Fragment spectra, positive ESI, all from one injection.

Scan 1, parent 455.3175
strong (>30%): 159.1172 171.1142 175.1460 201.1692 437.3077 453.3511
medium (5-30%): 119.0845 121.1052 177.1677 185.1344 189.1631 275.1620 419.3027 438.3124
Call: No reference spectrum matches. No confident formula. Mass differences fit H2O to 437.3077. Small ions: 159.1172 C12H15+. Eluted at 5.9 min.

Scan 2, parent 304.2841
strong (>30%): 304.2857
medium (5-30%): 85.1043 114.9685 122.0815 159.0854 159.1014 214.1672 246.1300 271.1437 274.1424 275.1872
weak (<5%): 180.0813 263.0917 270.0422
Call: Ion formula probably C17H38NO3+. Eluted at 5.6 min.

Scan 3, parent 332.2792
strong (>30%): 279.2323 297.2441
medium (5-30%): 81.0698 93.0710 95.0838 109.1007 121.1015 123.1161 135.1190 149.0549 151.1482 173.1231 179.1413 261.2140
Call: Ion formula probably C18H38NO4+. Eluted at 5.8 min.
Peaks:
  81.0698 C6H9+
  93.0710 C7H9+
  109.1007 C8H13+
  121.1015 C9H13+
  123.1161 C9H15+
  151.1482 C11H19+
  279.2323 C18H31O2+ (2 H2O + NH3 lost)
  297.2441 C18H33O3+ (H2O + NH3 lost)

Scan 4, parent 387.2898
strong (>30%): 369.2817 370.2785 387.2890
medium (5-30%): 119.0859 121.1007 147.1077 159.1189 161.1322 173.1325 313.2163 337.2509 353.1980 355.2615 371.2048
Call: The ion is C25H39O3+. Eluted at 5.8 min.

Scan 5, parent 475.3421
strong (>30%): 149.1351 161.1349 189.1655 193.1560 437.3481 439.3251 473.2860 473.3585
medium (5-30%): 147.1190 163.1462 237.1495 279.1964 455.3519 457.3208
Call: Ion formula probably C29H47O5+. Some main peaks are unassigned, so the spectrum may be mixed. Eluted at 5.5 min.

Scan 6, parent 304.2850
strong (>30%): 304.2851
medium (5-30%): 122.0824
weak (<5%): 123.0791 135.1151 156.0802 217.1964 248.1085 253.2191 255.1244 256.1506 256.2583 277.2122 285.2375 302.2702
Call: Ion formula probably C17H38NO3+. Eluted at 5.8 min.
Peaks:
  122.0824 C4H12NO3+
  304.2851 C17H38NO3+ (precursor)

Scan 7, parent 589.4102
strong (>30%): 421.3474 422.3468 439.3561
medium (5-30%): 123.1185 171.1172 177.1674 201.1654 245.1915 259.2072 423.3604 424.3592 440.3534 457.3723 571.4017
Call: Ion C35H57O7+, likely [M+H]+ of C35H56O7; structure open. Eluted at 5.7 min.
Peaks:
  171.1172 C13H15+
  201.1654 C15H21+
  245.1915 C17H25O+
  259.2072 C18H27O+
  421.3474 C30H45O+
  423.3604 C30H47O+
  439.3561 C30H47O2+
  571.4017 C35H55O6+ (H2O lost)

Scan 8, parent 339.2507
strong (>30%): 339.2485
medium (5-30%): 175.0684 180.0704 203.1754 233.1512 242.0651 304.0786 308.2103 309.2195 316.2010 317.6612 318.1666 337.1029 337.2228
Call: The ion is C18H36NaO4+. This ion alone may not settle the call. Eluted at 5.6 min.

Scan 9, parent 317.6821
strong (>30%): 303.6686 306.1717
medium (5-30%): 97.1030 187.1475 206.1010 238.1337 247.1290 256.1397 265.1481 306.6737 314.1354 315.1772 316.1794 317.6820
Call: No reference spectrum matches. No confident formula. Eluted at 5.7 min.

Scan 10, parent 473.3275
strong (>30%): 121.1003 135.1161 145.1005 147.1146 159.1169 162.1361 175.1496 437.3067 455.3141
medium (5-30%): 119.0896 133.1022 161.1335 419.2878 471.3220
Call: Ion formula probably C29H45O5+. Eluted at 5.9 min.
Peaks:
  121.1003 C9H13+
  133.1022 C10H13+
  135.1161 C10H15+
  145.1005 C11H13+
  159.1169 C12H15+
  161.1335 C12H17+
  175.1496 C13H19+
  437.3067 C29H41O3+ (2 H2O lost)
  455.3141 C29H43O4+ (H2O lost)

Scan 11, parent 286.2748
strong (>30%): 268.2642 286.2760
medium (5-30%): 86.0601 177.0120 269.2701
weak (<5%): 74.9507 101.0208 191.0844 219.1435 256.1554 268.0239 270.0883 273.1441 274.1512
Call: Ion C17H36NO2+, likely [M+H]+ of C17H35NO2; structure open. A better scan would help confirm this. Eluted at 6.0 min.
Peaks:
  86.0601 C4H8NO+
  268.2642 C17H34NO+ (H2O lost)
  286.2760 C17H36NO2+ (precursor)

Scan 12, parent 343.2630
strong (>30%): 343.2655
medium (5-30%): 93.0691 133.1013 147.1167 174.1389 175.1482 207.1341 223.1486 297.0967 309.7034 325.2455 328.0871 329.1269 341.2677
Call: Ion formula probably C23H35O2+. Eluted at 5.9 min.

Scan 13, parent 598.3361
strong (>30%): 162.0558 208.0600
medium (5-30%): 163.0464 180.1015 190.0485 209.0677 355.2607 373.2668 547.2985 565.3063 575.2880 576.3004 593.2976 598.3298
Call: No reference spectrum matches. Candidate ion formulas, none certain: C27H53NO11P+, score 0.18. Eluted at 5.7 min.

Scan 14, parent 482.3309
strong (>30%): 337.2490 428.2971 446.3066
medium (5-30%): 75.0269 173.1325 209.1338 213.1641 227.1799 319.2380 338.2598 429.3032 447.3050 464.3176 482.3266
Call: [M+H]+ of C27H47NO4S; a weak lead is CSCCNC(=O)CCC(C)C1CCC2C3C(O)CC4CC(O)CCC4(C)C3CC(O)C12C or something close to it. Class: Steroids and steroid derivatives. Eluted at 5.6 min.
Possible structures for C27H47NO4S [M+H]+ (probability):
  CSCCNC(=O)CCC(C)C1CCC2C3C(O)CC4CC(O)CCC4(C)C3CC(O)C12C 0.41
  CSCCNC(=O)CCC(C)C1CCC2C3C(O)C(O)C4CC(O)CCC4(C)C3CCC12C 0.12
  something else 0.47
Peaks:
  75.0269 C3H7S+
  173.1325 C13H17+
  209.1338 C16H17+
  213.1641 C16H21+
  227.1799 C17H23+
  428.2971 C27H42NOS+ (3 H2O lost)
  446.3066 C27H44NO2S+ (2 H2O lost)
  464.3176 C27H46NO3S+ (H2O lost)
  482.3266 C27H48NO4S+ (precursor)

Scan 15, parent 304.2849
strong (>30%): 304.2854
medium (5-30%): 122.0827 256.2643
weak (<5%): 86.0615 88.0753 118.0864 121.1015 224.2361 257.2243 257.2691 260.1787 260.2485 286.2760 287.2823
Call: [M+H]+ of C17H37NO3; a weak lead is N,N-bis(2-hydroxyethyl)tridecan-1-amine oxide, CCCCCCCCCCCCC[N+]([O-])(CCO)CCO or something close to it. Class: Organonitrogen compounds. Eluted at 6.0 min.
Possible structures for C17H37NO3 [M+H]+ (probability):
  N,N-bis(2-hydroxyethyl)tridecan-1-amine oxide, CCCCCCCCCCCCC[N+]([O-])(CCO)CCO 0.39
  something else 0.61
Peaks:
  88.0753 C4H10NO+
  118.0864 C5H12NO2+
  121.1015 C9H13+
  256.2643 C16H34NO+ (CH4O2 lost)
  286.2760 C17H36NO2+ (H2O lost)
  304.2854 C17H38NO3+ (precursor)

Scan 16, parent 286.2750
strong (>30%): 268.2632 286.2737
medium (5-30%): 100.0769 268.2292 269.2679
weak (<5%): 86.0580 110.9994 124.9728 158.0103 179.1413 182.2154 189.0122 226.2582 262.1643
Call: Ion C17H36NO2+, likely [M+H]+ of C17H35NO2; structure open. A better scan would help confirm this. Eluted at 6.0 min.
Possible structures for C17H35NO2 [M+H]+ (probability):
  3-dehydro-15-methylhexadecasphinganine, CC(C)CCCCCCCCCCCC(=O)C(N)CO 0.09
  3-hydroxy-N-methylhexadecanamide, CCCCCCCCCCCCCC(O)CC(=O)NC 0.03
  something else 0.88
Peaks:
  100.0769 C5H10NO+
  268.2632 C17H34NO+ (H2O lost)
  286.2737 C17H36NO2+ (precursor)

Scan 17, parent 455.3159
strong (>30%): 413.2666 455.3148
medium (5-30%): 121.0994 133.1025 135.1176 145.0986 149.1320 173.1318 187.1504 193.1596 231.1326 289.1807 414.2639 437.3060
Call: Ion formula probably C29H43O4+. Eluted at 5.9 min.
Peaks:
  133.1025 C10H13+
  135.1176 C10H15+
  149.1320 C11H17+
  173.1318 C13H17+
  193.1596 C13H21O+
  289.1807 C18H25O3+
  413.2666 C26H37O4+ (C3H6 lost)
  437.3060 C29H41O3+ (H2O lost)
  455.3148 C29H43O4+ (precursor)

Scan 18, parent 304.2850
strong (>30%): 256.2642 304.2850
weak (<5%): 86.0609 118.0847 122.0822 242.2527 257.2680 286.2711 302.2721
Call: [M+H]+ of C17H37NO3; a weak lead is N,N-bis(2-hydroxyethyl)tridecan-1-amine oxide, CCCCCCCCCCCCC[N+]([O-])(CCO)CCO or something close to it. Class: Organonitrogen compounds. Eluted at 5.9 min.
Possible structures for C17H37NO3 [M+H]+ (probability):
  N,N-bis(2-hydroxyethyl)tridecan-1-amine oxide, CCCCCCCCCCCCC[N+]([O-])(CCO)CCO 0.40
  something else 0.60
Peaks:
  122.0822 C4H12NO3+
  256.2642 C16H34NO+ (CH4O2 lost)
  304.2850 C17H38NO3+ (precursor)

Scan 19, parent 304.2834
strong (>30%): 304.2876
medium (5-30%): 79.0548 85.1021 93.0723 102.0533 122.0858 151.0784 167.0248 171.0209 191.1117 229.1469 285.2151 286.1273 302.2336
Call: Ion formula probably C17H38NO3+. A better scan would help confirm this. Eluted at 5.6 min.

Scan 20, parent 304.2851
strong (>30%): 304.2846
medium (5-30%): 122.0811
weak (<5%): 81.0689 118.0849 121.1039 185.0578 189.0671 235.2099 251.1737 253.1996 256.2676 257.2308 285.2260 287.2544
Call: Ion formula probably C17H38NO3+. Eluted at 5.7 min.

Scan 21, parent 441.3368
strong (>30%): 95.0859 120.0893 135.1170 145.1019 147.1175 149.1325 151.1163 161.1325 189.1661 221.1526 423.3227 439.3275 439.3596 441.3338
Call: The ion is C29H45O3+. Some main peaks are unassigned, so the spectrum may be mixed. Eluted at 5.8 min.

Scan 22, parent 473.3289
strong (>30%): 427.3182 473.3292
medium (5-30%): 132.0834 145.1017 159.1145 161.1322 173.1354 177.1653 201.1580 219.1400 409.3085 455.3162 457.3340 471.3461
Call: Ion formula probably C29H45O5+. Eluted at 5.7 min.

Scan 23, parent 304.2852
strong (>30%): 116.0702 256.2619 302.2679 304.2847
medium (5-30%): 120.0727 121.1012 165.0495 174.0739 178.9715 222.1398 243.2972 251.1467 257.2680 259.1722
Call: Ion formula probably C17H38NO3+. Eluted at 6.0 min.

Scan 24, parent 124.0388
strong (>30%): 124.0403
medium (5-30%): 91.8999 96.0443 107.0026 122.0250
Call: Ion formula probably C6H6NO2+. Eluted at 6.0 min.

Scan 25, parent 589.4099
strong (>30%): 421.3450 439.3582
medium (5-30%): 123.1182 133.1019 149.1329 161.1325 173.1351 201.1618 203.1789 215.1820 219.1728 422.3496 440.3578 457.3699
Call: Ion C35H57O7+, likely [M+H]+ of C35H56O7; structure open. Eluted at 5.7 min.
Peaks:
  123.1182 C9H15+
  133.1019 C10H13+
  149.1329 C11H17+
  161.1325 C12H17+
  203.1789 C15H23+
  219.1728 C15H23O+
  421.3450 C30H45O+
  439.3582 C30H47O2+
  457.3699 C30H49O3+

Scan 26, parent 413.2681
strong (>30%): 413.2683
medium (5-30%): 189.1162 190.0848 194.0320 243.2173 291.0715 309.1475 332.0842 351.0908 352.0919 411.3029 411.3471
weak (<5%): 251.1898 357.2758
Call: Ion formula probably C24H38NaO4+. This ion alone may not settle the call. Eluted at 5.6 min.

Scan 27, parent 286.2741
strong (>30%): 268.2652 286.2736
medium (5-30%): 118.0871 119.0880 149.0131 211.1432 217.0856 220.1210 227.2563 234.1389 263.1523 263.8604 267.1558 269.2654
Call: Ion C17H36NO2+, likely [M+H]+ of C17H35NO2; structure open. Eluted at 6.0 min.
Possible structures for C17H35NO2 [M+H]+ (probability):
  3-dehydro-15-methylhexadecasphinganine, CC(C)CCCCCCCCCCCC(=O)C(N)CO 0.13
  something else 0.87
Peaks:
  118.0871 C5H12NO2+
  268.2652 C17H34NO+ (H2O lost)
  286.2736 C17H36NO2+ (precursor)

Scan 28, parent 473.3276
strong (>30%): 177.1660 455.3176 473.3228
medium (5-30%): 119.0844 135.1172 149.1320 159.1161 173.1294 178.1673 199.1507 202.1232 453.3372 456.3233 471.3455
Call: Ion C29H45O5+, likely [M+H]+ of C29H44O5; structure open. Eluted at 5.8 min.
Peaks:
  119.0844 C9H11+
  135.1172 C10H15+
  149.1320 C11H17+
  159.1161 C12H15+
  455.3176 C29H43O4+ (H2O lost)
  473.3228 C29H45O5+ (precursor)

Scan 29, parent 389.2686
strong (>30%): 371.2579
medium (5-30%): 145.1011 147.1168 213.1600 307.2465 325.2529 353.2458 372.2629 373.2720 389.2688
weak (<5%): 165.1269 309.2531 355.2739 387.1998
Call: [M+H]+ of C24H36O4; a weak lead is 3,12-Diketocholanic acid, CC(CCC(=O)O)C1CCC2C3CCC4CC(=O)CCC4(C)C3CC(=O)C12C or something close to it. Eluted at 6.0 min.
Possible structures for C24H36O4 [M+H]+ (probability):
  3,12-Diketocholanic acid, CC(CCC(=O)O)C1CCC2C3CCC4CC(=O)CCC4(C)C3CC(=O)C12C 0.32
  7,12-Dioxo-5beta-cholan-24-oic acid, CC(CCC(=O)O)C1CCC2C3C(=O)CC4CCCCC4(C)C3CC(=O)C12C 0.05
  something else 0.63
Peaks:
  145.1011 C11H13+
  147.1168 C11H15+
  325.2529 C23H33O+ (CH2O2 + H2O lost)
  353.2458 C24H33O2+ (2 H2O lost)
  371.2579 C24H35O3+ (H2O lost)
  389.2688 C24H37O4+ (precursor)

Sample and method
Source: Mus musculus
MS platform: Bruker impact HD (Q-TOF)
Preparation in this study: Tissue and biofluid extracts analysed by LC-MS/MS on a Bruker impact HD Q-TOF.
Time: embryonic day 17.5
Treatment: poly(I:C) (maternal immune stimulation)
Data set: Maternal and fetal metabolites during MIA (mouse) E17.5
Keywords: Microbiome, pregnancy, fetomaternal
